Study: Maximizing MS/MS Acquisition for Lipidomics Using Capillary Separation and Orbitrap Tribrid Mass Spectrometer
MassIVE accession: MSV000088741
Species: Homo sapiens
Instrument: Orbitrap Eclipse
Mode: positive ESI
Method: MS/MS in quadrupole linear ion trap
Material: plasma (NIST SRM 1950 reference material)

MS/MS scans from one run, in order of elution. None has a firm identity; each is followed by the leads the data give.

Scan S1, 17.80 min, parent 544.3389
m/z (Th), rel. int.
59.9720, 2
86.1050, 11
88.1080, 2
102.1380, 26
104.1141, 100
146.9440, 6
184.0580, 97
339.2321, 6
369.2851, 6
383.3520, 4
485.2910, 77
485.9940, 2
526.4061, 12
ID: Best ion formula, uncertain: C26H52NNaO7P+. This ion alone may not settle the call.

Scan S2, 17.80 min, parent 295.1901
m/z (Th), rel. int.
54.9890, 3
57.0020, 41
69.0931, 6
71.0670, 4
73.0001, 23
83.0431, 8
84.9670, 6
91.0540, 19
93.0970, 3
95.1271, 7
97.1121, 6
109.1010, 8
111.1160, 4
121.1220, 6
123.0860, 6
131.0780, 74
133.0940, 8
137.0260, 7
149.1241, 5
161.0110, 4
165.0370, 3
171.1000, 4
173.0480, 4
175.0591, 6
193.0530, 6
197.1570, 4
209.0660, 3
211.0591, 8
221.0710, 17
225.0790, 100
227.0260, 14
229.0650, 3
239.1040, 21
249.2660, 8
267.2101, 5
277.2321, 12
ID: Unassigned.

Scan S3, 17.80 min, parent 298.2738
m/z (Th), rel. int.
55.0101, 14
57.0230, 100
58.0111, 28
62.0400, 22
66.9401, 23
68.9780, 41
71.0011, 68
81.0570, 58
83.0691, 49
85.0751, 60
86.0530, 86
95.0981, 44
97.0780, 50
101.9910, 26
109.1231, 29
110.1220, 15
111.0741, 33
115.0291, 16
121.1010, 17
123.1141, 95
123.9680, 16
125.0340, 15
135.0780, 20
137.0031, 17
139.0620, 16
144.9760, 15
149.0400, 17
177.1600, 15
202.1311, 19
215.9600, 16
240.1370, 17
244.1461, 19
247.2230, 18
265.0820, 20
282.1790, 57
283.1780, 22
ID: Best ion formula, uncertain: C18H36NO2+. Some main peaks are unassigned, so the spectrum may be mixed.

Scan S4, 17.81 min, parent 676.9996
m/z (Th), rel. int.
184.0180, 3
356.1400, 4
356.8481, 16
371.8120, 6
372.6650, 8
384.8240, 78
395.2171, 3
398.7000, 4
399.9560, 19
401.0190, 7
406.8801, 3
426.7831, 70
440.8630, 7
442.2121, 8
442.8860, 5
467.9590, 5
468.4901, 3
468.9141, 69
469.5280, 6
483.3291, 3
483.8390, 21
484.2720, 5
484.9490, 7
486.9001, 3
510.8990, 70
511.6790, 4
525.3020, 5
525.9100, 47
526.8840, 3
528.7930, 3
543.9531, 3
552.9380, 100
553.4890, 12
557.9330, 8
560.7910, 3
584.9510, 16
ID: Reads as inorganic or metal-containing ion.

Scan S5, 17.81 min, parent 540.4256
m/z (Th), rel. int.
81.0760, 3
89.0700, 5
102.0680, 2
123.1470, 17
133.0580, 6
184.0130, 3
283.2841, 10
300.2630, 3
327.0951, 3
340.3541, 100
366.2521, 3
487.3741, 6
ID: Composition C31H58NO6+; not identified further. This scan alone may not settle the call.

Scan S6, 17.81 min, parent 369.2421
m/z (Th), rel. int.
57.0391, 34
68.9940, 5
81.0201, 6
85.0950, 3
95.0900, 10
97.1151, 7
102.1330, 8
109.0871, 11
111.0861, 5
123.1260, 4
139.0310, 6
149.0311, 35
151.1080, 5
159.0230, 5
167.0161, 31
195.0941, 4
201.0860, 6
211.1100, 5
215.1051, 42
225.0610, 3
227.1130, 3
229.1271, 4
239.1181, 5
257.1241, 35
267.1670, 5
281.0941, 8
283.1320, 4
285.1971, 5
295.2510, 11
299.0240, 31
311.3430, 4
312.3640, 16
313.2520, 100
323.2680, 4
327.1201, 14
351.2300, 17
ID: Best ion formula, uncertain: C24H33O3+.

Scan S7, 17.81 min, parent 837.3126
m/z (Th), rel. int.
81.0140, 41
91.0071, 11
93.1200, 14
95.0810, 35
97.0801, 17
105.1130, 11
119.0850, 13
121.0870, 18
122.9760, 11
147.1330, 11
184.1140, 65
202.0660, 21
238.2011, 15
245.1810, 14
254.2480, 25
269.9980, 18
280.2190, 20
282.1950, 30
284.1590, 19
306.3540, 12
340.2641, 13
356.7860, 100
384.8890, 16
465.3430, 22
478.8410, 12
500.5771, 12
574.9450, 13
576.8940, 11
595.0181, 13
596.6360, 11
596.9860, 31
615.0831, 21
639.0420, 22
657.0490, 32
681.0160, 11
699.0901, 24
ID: Not annotated.

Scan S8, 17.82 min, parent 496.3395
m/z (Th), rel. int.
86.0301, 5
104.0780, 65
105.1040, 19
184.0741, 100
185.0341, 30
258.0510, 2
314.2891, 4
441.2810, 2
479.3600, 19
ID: Best ion formula, uncertain: C24H51NO7P+. Some main peaks are unassigned, so the spectrum may be mixed.
